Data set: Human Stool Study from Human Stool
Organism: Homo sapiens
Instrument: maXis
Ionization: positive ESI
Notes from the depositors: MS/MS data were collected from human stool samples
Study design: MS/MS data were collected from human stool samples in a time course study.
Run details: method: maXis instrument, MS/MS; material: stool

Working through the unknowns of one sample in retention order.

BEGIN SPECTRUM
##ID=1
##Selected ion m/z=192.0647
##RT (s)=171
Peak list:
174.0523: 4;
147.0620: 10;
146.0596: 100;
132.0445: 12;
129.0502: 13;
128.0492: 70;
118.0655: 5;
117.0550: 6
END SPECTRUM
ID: [M+H]+ of C10H9NO3, probably (2-oxo-2,3-dihydro-1H-indol-3-yl)acetic acid, O=C(O)CC1C(O)=Nc2ccccc21. Class: Indoles and derivatives.
Ranked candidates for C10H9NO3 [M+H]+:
  86% (2-oxo-2,3-dihydro-1H-indol-3-yl)acetic acid, O=C(O)CC1C(O)=Nc2ccccc21
  14% none of these
Fragment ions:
  m/z 146.0596 C9H8NO+
  m/z 132.0445 C8H6NO+ (piece *C1C(O)=Nc2ccccc21)
  m/z 128.0492 C9H6N+
  m/z 118.0655 C8H8N+

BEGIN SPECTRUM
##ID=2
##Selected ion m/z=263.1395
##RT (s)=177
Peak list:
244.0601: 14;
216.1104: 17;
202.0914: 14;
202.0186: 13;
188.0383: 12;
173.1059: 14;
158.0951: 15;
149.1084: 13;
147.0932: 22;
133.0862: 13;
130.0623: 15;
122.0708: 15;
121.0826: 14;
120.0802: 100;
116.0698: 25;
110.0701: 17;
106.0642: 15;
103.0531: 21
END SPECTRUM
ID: Best ion formula, uncertain: C14H19N2O3+.
Fragment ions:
  m/z 173.1059 C11H13N2+
  m/z 158.0951 C11H12N+
  m/z 149.1084 C9H13N2+
  m/z 147.0932 C9H11N2+
  m/z 120.0802 C8H10N+
  m/z 116.0698 C5H10NO2+
  m/z 106.0642 C7H8N+
  m/z 103.0531 C8H7+

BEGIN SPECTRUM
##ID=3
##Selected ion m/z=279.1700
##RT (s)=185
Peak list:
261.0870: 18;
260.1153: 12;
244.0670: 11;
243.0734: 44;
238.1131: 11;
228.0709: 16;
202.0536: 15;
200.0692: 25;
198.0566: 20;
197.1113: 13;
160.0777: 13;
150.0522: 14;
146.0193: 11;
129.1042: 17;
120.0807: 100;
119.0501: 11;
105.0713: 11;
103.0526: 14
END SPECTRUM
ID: Best ion formula, uncertain: C15H23N2O3+. A better scan would help confirm this. Some main peaks are unassigned, so the spectrum may be mixed.

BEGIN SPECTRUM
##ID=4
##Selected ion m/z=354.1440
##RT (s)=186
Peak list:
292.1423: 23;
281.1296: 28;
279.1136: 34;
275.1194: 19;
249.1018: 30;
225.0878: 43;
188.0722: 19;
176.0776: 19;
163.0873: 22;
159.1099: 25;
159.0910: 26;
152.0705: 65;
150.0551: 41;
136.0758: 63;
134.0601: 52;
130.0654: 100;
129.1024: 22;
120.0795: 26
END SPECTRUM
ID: Best ion formula, uncertain: C19H20N3O4+. A better scan would help confirm this.
Ranked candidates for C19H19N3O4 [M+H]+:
  25% Cc1ncc(CO)c(C2NC(C(=O)O)Cc3c2[nH]c2ccccc32)c1O
  5% Cc1ncc(CO)c(C=NC(Cc2c[nH]c3ccccc23)C(=O)O)c1O
  70% none of these
Fragment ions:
  m/z 292.1423 C18H18N3O+
  m/z 281.1296 C17H17N2O2+
  m/z 279.1136 C17H15N2O2+
  m/z 275.1194 C18H15N2O+
  m/z 249.1018 C16H13N2O+
  m/z 225.0878 C10H13N2O4+
  m/z 188.0722 C11H10NO2+
  m/z 163.0873 C9H11N2O+
  m/z 159.0910 C10H11N2+
  m/z 152.0705 C8H10NO2+
  m/z 150.0551 C8H8NO2+
  m/z 136.0758 C8H10NO+
  m/z 134.0601 C8H8NO+
  m/z 130.0654 C9H8N+
  m/z 129.1024 C6H13N2O+
  m/z 120.0795 C8H10N+

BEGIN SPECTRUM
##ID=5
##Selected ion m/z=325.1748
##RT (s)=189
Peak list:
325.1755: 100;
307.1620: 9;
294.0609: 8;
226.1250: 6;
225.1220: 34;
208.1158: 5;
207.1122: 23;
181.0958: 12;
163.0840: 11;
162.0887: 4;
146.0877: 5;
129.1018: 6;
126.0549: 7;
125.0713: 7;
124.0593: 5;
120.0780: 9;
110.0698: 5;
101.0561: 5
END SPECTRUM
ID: Best ion formula, uncertain: C16H25N2O5+. A better scan would help confirm this.
Fragment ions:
  m/z 325.1755 precursor
  m/z 307.1620 C16H23N2O4+
  m/z 225.1220 C11H17N2O3+
  m/z 207.1122 C11H15N2O2+
  m/z 181.0958 C9H13N2O2+
  m/z 129.1018 C6H13N2O+
  m/z 126.0549 C6H8NO2+
  m/z 125.0713 C6H9N2O+
  m/z 124.0593 C3H10NO4+

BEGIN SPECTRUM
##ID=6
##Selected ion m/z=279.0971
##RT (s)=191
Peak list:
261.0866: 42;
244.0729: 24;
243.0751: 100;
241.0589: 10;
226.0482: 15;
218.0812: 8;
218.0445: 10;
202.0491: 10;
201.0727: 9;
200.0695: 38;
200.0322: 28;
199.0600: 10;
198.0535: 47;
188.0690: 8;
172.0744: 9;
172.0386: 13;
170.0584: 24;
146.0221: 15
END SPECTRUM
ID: Reads as metal adduct ion.

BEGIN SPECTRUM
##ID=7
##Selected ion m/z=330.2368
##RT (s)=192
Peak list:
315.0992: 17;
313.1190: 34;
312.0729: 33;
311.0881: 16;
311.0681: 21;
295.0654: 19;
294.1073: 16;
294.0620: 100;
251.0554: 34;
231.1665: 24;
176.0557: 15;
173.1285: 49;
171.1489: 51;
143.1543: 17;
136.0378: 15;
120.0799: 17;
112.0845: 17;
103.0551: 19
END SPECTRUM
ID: Best ion formula, uncertain: C16H32N3O4+. A better scan would help confirm this. Some main peaks are unassigned, so the spectrum may be mixed.

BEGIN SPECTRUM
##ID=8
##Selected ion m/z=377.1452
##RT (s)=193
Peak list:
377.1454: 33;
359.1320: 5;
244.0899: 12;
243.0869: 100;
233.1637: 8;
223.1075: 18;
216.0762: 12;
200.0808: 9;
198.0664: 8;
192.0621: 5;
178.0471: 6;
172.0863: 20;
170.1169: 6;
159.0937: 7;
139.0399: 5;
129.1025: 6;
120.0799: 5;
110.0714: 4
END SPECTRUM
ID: [M+H]+ of C17H20N4O6, probably Riboflavin, Cc1cc2nc3c(=O)[nH]c(=O)nc-3n(CC(O)C(O)C(O)CO)c2cc1C. Class: Pteridines and derivatives.
Ranked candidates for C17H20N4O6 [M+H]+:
  87% Riboflavin, Cc1cc2nc3c(=O)[nH]c(=O)nc-3n(CC(O)C(O)C(O)CO)c2cc1C
  13% none of these
Fragment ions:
  m/z 377.1454 precursor
  m/z 359.1320 C17H19N4O5+
  m/z 233.1637 C14H21N2O+
  m/z 223.1075 C11H15N2O3+
  m/z 216.0762 C11H10N3O2+
  m/z 200.0808 C11H10N3O+
  m/z 198.0664 C11H8N3O+
  m/z 192.0621 C5H10N3O5+
  m/z 172.0863 C10H10N3+
  m/z 170.1169 C9H16NO2+
  m/z 139.0399 C7H7O3+
  m/z 129.1025 C6H13N2O+
  m/z 120.0799 C8H10N+
  m/z 110.0714 C5H8N3+

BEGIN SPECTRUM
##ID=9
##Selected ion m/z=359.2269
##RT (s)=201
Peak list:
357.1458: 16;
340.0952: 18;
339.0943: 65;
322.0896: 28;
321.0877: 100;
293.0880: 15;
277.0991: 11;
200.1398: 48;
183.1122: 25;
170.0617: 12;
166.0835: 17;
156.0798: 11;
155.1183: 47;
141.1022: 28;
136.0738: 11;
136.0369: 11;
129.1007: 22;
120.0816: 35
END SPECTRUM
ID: Ion C16H31N4O5+, likely [M+H]+ of C16H30N4O5; structure open. A better scan would help confirm this.
Fragment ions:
  m/z 200.1398 C9H18N3O2+
  m/z 183.1122 C9H15N2O2+
  m/z 170.0617 C11H8NO+
  m/z 156.0798 C11H10N+
  m/z 155.1183 C8H15N2O+
  m/z 141.1022 C7H13N2O+
  m/z 129.1007 C6H13N2O+
  m/z 120.0816 C8H10N+

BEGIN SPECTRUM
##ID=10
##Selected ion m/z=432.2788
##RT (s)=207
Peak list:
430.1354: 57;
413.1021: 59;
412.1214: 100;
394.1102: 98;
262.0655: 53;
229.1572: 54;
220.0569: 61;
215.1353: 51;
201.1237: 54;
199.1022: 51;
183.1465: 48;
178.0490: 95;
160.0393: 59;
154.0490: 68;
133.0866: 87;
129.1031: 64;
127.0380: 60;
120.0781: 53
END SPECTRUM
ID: Ion formula C18H42NO10+; adduct and structure open. A better scan would help confirm this.

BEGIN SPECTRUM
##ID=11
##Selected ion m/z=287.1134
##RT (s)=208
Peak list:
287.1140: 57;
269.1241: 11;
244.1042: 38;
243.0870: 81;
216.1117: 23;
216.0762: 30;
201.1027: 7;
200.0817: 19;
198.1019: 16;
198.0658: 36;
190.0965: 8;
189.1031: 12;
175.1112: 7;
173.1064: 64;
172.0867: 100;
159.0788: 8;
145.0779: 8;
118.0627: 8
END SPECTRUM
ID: [M+H]+ of C14H14N4O3, probably 10-(2-hydroxyethyl)-7,8-dimethylbenzo[g]pteridine-2,4-dione, Cc1cc2nc3c(=O)[nH]c(=O)nc-3n(CCO)c2cc1C. Class: Pteridines and derivatives.
Ranked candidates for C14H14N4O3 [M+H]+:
  75% 10-(2-hydroxyethyl)-7,8-dimethylbenzo[g]pteridine-2,4-dione, Cc1cc2nc3c(=O)[nH]c(=O)nc-3n(CCO)c2cc1C
  25% none of these
Fragment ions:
  m/z 287.1140 precursor
  m/z 243.0870 C12H11N4O2+
  m/z 216.1117 C12H14N3O+
  m/z 216.0762 C11H10N3O2+
  m/z 201.1027 C12H13N2O+
  m/z 200.0817 C11H10N3O+
  m/z 198.1019 C12H12N3+
  m/z 198.0658 C11H8N3O+
  m/z 190.0965 C10H12N3O+
  m/z 189.1031 C11H13N2O+
  m/z 173.1064 C11H13N2+
  m/z 172.0867 C10H10N3+

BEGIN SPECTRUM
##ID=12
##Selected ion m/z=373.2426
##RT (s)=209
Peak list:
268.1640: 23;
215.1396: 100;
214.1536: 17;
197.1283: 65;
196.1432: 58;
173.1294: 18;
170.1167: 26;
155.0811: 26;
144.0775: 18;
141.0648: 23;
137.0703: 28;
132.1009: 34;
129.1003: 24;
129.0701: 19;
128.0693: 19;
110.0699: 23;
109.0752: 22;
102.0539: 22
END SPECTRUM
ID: Ion C17H33N4O5+, likely [M+H]+ of C17H32N4O5; structure open. A better scan would help confirm this.
Fragment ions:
  m/z 268.1640 C13H22N3O3+
  m/z 215.1396 C10H19N2O3+
  m/z 214.1536 C10H20N3O2+
  m/z 197.1283 C10H17N2O2+
  m/z 196.1432 C10H18N3O+
  m/z 173.1294 C8H17N2O2+
  m/z 170.1167 C9H16NO2+
  m/z 155.0811 C7H11N2O2+
  m/z 144.0775 C5H10N3O2+
  m/z 141.0648 C6H9N2O2+
  m/z 137.0703 C7H9N2O+
  m/z 132.1009 C6H14NO2+
  m/z 129.1003 C6H13N2O+
  m/z 129.0701 C10H9+
  m/z 110.0699 C5H8N3+
  m/z 109.0752 C6H9N2+
  m/z 102.0539 C4H8NO2+

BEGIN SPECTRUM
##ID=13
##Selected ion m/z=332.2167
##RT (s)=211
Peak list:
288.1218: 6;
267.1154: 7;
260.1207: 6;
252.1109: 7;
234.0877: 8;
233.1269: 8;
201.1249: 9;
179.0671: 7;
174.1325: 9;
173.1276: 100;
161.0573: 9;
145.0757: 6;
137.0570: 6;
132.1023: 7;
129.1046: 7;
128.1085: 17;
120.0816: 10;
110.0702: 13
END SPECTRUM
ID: Ion C15H30N3O5+, likely [M+H]+ of C15H29N3O5; structure open. A better scan would help confirm this.
Fragment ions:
  m/z 233.1269 C13H17N2O2+
  m/z 179.0671 C5H11N2O5+
  m/z 173.1276 C8H17N2O2+
  m/z 161.0573 C5H9N2O4+
  m/z 145.0757 C9H9N2+
  m/z 137.0570 C3H9N2O4+
  m/z 132.1023 C6H14NO2+
  m/z 128.1085 C7H14NO+
  m/z 120.0816 C8H10N+
  m/z 110.0702 C5H8N3+

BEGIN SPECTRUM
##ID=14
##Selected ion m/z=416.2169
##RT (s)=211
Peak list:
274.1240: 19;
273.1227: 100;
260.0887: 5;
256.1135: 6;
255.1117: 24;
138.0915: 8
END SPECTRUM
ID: Best ion formula, uncertain: C22H30N3O5+.
Fragment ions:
  m/z 273.1227 C15H17N2O3+
  m/z 260.0887 C14H14NO4+
  m/z 255.1117 C15H15N2O2+
  m/z 138.0915 C8H12NO+

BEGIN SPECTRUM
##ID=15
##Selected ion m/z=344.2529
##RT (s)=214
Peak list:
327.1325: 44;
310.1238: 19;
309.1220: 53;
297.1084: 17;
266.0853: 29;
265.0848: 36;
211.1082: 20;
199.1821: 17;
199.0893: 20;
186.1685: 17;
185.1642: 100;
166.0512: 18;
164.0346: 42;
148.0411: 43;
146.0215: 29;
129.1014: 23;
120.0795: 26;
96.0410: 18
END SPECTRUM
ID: Ion formula C17H34N3O4+; adduct and structure open. A better scan would help confirm this. Some main peaks are unassigned, so the spectrum may be mixed.

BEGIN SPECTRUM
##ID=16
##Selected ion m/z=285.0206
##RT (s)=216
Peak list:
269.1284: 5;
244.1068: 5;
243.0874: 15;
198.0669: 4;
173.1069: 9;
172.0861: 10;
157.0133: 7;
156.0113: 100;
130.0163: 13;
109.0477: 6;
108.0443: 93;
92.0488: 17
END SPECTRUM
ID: [M+H]+ of C10H9ClN4O2S, probably Sulfachloropyridazine, Nc1ccc(S(=O)(=O)Nc2ccc(Cl)nn2)cc1. Class: Benzene and substituted derivatives.
Ranked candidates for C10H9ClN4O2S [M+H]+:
  87% Sulfachloropyridazine, Nc1ccc(S(=O)(=O)Nc2ccc(Cl)nn2)cc1
  4% Sulfaclozine, Nc1ccc(S(=O)(=O)Nc2cncc(Cl)n2)cc1
  9% none of these
Fragment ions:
  m/z 172.0861 C10H10N3+
  m/z 156.0113 C6H6NO2S+ (piece *S(=O)(=O)c1ccc(N)cc1)
  m/z 130.0163 C4H5ClN3+ (piece *Nc1ccc(Cl)nn1)
  m/z 108.0443 C6H6NO+
  m/z 92.0488 C6H6N+ (piece *c1ccc(N)cc1)

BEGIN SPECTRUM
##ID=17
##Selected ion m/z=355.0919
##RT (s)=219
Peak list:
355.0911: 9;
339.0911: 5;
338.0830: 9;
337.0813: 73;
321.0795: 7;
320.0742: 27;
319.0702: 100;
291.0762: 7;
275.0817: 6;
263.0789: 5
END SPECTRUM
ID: Ion C18H15N2O6+, likely [M+H]+ of C18H14N2O6; structure open.
Ranked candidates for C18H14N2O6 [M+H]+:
  17% pyrazolofluostatin B, CC1(O)c2[nH]nc3c(O)c4c(c(c23)C(O)C1O)C(=O)c1cccc(O)c1-4
  83% none of these
Fragment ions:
  m/z 355.0911 precursor
  m/z 337.0813 C18H13N2O5+
  m/z 319.0702 C18H11N2O4+
  m/z 291.0762 C17H11N2O3+
  m/z 275.0817 C17H11N2O2+

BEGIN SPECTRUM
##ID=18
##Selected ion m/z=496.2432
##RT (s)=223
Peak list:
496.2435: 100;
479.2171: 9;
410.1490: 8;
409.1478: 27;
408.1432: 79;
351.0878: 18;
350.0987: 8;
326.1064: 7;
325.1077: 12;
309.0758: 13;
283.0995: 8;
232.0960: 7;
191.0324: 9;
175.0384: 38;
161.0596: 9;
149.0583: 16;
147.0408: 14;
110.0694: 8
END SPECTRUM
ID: Ion C27H34N3O6+, likely [M+H]+ of C27H33N3O6; structure open.
Ranked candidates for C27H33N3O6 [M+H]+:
  7% COc1ccc2cc1Oc1cc(cc(OC)c1O)C=CC(=O)NCCCCNCCCNC(=O)C=C2
  4% COc1cc2cc(OC)c1C=CC(=O)NCCCCNCCCNC(=O)C=Cc1ccc(O)c(c1)O2
  4% COc1cc2ccc1Oc1cc(cc(OC)c1O)C=CC(=O)NCCCCNCCCNC(=O)C=C2 (in silico)
  85% none of these
Fragment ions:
  m/z 496.2435 precursor
  m/z 479.2171 C27H31N2O6+
  m/z 408.1432 C23H22NO6+
  m/z 351.0878 C20H15O6+
  m/z 350.0987 C20H16NO5+
  m/z 325.1077 C19H17O5+
  m/z 309.0758 C18H13O5+
  m/z 283.0995 C17H15O4+
  m/z 232.0960 C13H14NO3+
  m/z 175.0384 C10H7O3+
  m/z 161.0596 C10H9O2+
  m/z 147.0408 C4H7N2O4+
  m/z 110.0694 C5H8N3+

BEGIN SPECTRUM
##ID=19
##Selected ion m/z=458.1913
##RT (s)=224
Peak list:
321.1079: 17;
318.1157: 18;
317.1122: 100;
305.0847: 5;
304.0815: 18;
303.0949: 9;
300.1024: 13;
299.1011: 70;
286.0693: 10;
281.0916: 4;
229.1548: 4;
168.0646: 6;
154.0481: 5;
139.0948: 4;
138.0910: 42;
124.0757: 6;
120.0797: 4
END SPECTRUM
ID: Best ion formula, uncertain: C23H28N3O7+.
Fragment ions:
  m/z 321.1079 C15H17N2O6+
  m/z 317.1122 C16H17N2O5+
  m/z 304.0815 C15H14NO6+
  m/z 303.0949 C15H15N2O5+
  m/z 299.1011 C16H15N2O4+
  m/z 281.0916 C16H13N2O3+
  m/z 229.1548 C11H21N2O3+
  m/z 168.0646 C8H10NO3+
  m/z 154.0481 C7H8NO3+
  m/z 138.0910 C8H12NO+
  m/z 124.0757 C7H10NO+
  m/z 120.0797 C8H10N+

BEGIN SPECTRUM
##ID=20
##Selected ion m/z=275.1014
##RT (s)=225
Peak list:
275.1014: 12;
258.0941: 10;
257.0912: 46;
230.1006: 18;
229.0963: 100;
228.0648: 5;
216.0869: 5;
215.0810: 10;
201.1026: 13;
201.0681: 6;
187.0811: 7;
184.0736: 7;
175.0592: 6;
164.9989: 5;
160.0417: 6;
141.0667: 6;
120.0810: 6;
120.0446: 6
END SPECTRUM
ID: Best ion formula, uncertain: C14H15N2O4+. A better scan would help confirm this.
Fragment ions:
  m/z 275.1014 precursor
  m/z 257.0912 C14H13N2O3+
  m/z 229.0963 C13H13N2O2+
  m/z 228.0648 C13H10NO3+
  m/z 215.0810 C12H11N2O2+
  m/z 201.1026 C12H13N2O+
  m/z 201.0681 C11H9N2O2+
  m/z 141.0667 C6H9N2O2+
  m/z 120.0810 C8H10N+
  m/z 120.0446 C7H6NO+

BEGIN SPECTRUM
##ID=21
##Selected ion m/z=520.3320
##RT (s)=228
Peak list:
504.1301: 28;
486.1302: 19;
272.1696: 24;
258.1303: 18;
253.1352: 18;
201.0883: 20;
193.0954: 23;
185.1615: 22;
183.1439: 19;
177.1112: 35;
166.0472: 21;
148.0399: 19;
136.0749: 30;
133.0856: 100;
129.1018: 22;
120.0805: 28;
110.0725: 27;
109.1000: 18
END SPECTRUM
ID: Best ion formula, uncertain: C22H50NO12+.

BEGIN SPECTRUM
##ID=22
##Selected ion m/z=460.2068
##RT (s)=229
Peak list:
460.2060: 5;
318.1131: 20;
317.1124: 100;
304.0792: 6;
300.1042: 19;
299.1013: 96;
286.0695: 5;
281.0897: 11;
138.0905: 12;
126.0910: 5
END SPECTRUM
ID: Best ion formula, uncertain: C23H30N3O7+.
Fragment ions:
  m/z 460.2060 precursor
  m/z 317.1124 C16H17N2O5+
  m/z 304.0792 C15H14NO6+
  m/z 299.1013 C16H15N2O4+
  m/z 281.0897 C16H13N2O3+
  m/z 138.0905 C8H12NO+
  m/z 126.0910 C7H12NO+

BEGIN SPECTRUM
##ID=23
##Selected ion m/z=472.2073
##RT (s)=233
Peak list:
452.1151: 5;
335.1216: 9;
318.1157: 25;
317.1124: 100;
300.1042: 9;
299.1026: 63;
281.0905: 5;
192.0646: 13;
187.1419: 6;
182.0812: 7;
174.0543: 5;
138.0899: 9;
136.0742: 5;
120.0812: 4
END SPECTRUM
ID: Best ion formula, uncertain: C22H31N3NaO7+. Another ion of the same compound would help confirm this.
Fragment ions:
  m/z 187.1419 C9H19N2O2+
  m/z 182.0812 C9H12NO3+
  m/z 120.0812 C8H10N+

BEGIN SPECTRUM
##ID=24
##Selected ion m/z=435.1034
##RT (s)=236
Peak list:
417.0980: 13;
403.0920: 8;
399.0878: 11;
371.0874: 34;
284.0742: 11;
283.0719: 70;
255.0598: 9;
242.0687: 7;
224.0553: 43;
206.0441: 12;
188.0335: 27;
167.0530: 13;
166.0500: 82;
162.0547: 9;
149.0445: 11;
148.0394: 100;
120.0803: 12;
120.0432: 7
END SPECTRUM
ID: Ion C19H19N2O10+, likely [M+H]+ of C19H18N2O10; structure open.
Fragment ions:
  m/z 371.0874 C18H15N2O7+
  m/z 283.0719 C15H11N2O4+
  m/z 255.0598 C10H11N2O6+
  m/z 224.0553 C10H10NO5+
  m/z 206.0441 C10H8NO4+
  m/z 188.0335 C10H6NO3+
  m/z 166.0500 C8H8NO3+
  m/z 162.0547 C9H8NO2+
  m/z 148.0394 C8H6NO2+
  m/z 120.0803 C8H10N+
  m/z 120.0432 C7H6NO+

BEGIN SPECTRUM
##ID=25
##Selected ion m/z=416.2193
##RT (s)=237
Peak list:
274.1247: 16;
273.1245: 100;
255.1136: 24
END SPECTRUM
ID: Best ion formula, uncertain: C22H30N3O5+.
Fragment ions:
  m/z 274.1247 C19H16NO+
